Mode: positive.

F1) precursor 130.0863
53.894 / 4.7
61.955 / 5.1
71.060 / 11.0
74.105 / 5.0
84.044 / 20.8 "C4H6NO+ (loss of C2H6O)"
84.081 / 100.0 "C5H10N+ (loss of CH2O2)"
88.087 / 6.8
91.937 / 5.0
98.116 / 5.7
125.057 / 5.1
130.086 / 24.6 "C6H12NO2+ precursor"
ID: Ion C6H12NO2+, likely [M+H]+ of C6H11NO2; structure open. This scan alone may not settle the call. Estimated probability 0.91. Observed at 6.0 min.
Candidates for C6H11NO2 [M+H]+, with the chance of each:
  cycloleucine, NC1(C(=O)O)CCCC1 (33%)
  something else (67%)

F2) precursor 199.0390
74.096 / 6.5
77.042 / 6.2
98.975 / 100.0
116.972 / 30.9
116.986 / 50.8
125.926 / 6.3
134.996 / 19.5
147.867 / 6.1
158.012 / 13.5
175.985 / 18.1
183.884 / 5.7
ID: Reads as inorganic or metal-containing ion. Estimated probability 0.80. Observed at 9.4 min.

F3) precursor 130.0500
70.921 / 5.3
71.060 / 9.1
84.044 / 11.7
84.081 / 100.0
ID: Ion C5H8NO3+, likely [M+H]+ of C5H7NO3; structure open. Much of the strong signal is not assigned to this ion. Observed at 6.1 min.

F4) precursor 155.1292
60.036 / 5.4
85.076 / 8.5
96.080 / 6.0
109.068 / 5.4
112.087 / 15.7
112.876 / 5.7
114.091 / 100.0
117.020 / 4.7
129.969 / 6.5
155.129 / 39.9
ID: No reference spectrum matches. Formula: undetermined. Low-mass fragments fit 114.091 C6H12NO+, 112.087 C5H10N3+, 96.080 C6H10N+, 85.076 C4H9N2+. Observed at 3.8 min.

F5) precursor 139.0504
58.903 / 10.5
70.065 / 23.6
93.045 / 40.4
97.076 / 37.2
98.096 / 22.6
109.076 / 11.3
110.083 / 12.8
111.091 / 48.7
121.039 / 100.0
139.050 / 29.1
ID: Ion C6H7N2O2+, likely [M+H]+ of C6H6N2O2; structure open. Observed at 12.4 min.

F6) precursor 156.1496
62.001 / 5.7
70.065 / 12.0 "C4H8N+ (loss of C4H10N2)"
96.080 / 20.6 "C6H10N+ (loss of C2H8N2)"
113.107 / 100.0 "C6H13N2+ (loss of C2H5N)"
136.842 / 5.6
ID: Ion C8H18N3+, likely [M+H]+ of C8H17N3; structure open. Estimated probability 0.88. Observed at 13.7 min.
Candidates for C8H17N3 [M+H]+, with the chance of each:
  1-[2-(aziridin-1-yl)ethyl]piperazine, C1CN(CCN2CC2)CCN1 (10%)
  something else (90%)

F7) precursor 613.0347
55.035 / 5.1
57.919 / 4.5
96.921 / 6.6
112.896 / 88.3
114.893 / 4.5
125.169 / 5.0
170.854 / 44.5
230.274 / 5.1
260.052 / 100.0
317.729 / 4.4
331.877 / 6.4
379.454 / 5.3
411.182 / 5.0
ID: Reads as inorganic or metal-containing ion. Estimated probability 0.80. Observed at 2.1 min.

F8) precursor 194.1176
52.508 / 6.0
76.854 / 6.3
81.470 / 5.1
93.586 / 5.3
107.049 / 48.8 "C7H7O+ (loss of C4H9NO)"
130.324 / 6.0
135.044 / 100.0 "C8H7O2+ (loss of C3H9N)"
138.495 / 5.4
173.473 / 11.5
173.481 / 7.6
194.117 / 85.9 "C11H16NO2+ precursor"
ID: Ion formula C11H16NO2+; adduct and structure open. Estimated probability 0.99. Observed at 8.2 min.

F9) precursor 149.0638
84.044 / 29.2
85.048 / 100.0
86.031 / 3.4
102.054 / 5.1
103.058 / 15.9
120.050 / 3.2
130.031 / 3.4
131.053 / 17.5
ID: Ion formula C5H10NO4+; adduct and structure open. What was isolated is the M+1 isotope of that ion. Observed at 5.7 min.

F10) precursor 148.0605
53.524 / 2.9
55.640 / 3.1
65.139 / 3.0
71.802 / 2.6
77.686 / 2.8
83.587 / 2.7
84.044 / 100.0 "C4H6NO+ (loss of CH2O2 + H2O)"
88.793 / 3.1
102.055 / 17.5 "C4H8NO2+ (loss of CH2O2)"
130.049 / 11.5 "C5H8NO3+ (loss of H2O)"
138.196 / 2.7
ID: Best structure, with high confidence: glutamic acid, NC(CCC(=O)O)C(=O)O (C5H9NO4, [M+H]+). Estimated probability 0.93. Observed at 6.5 min.
Candidates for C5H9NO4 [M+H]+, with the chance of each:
  glutamic acid, NC(CCC(=O)O)C(=O)O (93%)
  something else (7%)

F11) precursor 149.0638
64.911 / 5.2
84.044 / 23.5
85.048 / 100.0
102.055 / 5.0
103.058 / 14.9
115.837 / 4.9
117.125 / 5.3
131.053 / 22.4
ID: Ion formula C5H10NO4+; adduct and structure open. What was isolated is the M+1 isotope of that ion. Observed at 6.8 min.

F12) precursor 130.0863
55.924 / 5.1
84.081 / 100.0 "C5H10N+ (loss of CH2O2)"
130.086 / 23.7 "C6H12NO2+ precursor"
ID: Ion C6H12NO2+, likely [M+H]+ of C6H11NO2; structure open. This scan alone may not settle the call. Estimated probability 0.85. Observed at 5.3 min.

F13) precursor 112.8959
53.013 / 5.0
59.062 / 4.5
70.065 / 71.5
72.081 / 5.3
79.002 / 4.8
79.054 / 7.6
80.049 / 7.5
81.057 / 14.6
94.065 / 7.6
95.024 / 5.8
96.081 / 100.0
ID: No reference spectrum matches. Formula: undetermined. Observed at 15.8 min.

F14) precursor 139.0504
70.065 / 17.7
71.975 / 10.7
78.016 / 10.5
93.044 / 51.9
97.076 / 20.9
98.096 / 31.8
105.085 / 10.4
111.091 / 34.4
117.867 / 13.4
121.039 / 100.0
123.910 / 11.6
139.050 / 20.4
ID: Ion C6H7N2O2+, likely [M+H]+ of C6H6N2O2; structure open. Observed at 11.8 min.

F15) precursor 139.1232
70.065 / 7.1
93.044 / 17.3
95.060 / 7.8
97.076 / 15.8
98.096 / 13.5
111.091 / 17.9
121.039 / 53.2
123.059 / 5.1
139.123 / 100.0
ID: Ion formula probably C8H15N2+. Observed at 11.8 min.

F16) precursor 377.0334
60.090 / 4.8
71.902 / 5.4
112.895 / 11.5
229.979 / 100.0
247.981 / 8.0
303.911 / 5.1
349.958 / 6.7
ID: Reads as inorganic or metal-containing ion. Estimated probability 0.65. Observed at 5.7 min.

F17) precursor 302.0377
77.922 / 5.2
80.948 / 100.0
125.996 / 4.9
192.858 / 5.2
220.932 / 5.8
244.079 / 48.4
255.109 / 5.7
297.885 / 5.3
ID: Reads as inorganic or metal-containing ion. Estimated probability 0.65. Observed at 2.3 min.

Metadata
MS platform: Thermo Fusion
Method: positive ion mode
Material: metabolite standards
Run type: standard
Data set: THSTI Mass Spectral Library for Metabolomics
